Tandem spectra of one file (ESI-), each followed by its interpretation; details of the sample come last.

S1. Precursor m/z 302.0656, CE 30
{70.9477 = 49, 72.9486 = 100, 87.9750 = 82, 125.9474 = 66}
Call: Ion formula C10H13ClN5O4-; adduct and structure open. This ion alone may not settle the call. Some main peaks are unassigned, so the spectrum may be mixed. RT = 2.7 min

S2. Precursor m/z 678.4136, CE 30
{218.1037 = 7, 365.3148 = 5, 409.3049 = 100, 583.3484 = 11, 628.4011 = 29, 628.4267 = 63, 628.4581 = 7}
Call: [M+Cl]- of C38H61NO7; a weak lead is CCC=CCC=CCC=CCC=CCC=CCC=CCC=CCCCCCC(=O)OCC(O)COC(OCC[N+](C)(C)C)C(=O)[O-] or something close to it. Confidence 0.63. RT = 2.7 min.
Peaks:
  218.1037 C9H16NO5-
  628.4011 C34H59ClNO7- (C4H2 lost)
  628.4267 C37H58NO7- (CH3Cl lost)

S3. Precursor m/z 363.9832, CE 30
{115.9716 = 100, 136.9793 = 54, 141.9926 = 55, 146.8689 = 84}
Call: Reads as inorganic or metal-containing ion. A better scan would help confirm this. Confidence 0.77. The spectrum may be mixed. RT = 2.8 min

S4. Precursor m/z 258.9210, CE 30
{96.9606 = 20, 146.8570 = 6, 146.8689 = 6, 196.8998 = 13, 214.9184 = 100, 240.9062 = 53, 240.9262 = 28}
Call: Reads as inorganic or metal-containing ion. Confidence 0.80. RT = 2.7 min

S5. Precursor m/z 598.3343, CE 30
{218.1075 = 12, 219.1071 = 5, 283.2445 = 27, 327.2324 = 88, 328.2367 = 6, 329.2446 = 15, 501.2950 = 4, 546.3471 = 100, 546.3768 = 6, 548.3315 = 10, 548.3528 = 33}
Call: Candidate ion formulas, none certain: C31H52NO8S- (score 0.11, explains 91%). RT = 2.7 min

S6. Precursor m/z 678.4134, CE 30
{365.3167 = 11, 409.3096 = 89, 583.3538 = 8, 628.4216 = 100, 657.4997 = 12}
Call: [M+Cl]- of C38H61NO7; a weak lead is CCC=CCC=CCC=CCC=CCC=CCC=CCC=CCCCCCC(=O)OCC(O)COC(OCC[N+](C)(C)C)C(=O)[O-] or something close to it. Confidence 0.66. RT = 2.8 min.
Peaks:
  583.3538 C36H52ClO4- (C2H9NO3 lost)
  628.4216 C37H58NO7- (CH3Cl lost)

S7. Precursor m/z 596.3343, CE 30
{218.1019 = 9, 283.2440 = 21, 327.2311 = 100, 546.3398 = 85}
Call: [M+Cl]- of C32H51NO7; a weak lead is LDGCC 22:6, CCC=CCC=CCC=CCC=CCC=CCC=CCCC(=O)OCC(O)COC(OCC[N+](C)(C)C)C(=O)[O-] or something close to it. Confidence 0.52. RT = 2.7 min.
Peaks:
  218.1019 C9H16NO5-
  283.2440 C21H31-
  327.2311 C22H31O2-

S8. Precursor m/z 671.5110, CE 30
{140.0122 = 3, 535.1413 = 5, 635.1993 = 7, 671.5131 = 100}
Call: Ion formula probably C37H72N2O6P-. RT = 2.7 min

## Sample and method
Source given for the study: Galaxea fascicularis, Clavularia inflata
Acquired on: ABI Sciex 6600 TripleTOF
Treatment: control (27 °C)
Time: 72 h
Method: HILIC, negative mode
Material: whole coral holobiont
Run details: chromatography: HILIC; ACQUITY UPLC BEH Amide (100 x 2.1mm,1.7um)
Data set: Lineage-Specific Thermal Tolerance Mechanisms in Stony and Soft Corals: Insights from Photophysiology and Metabolomics
Accession: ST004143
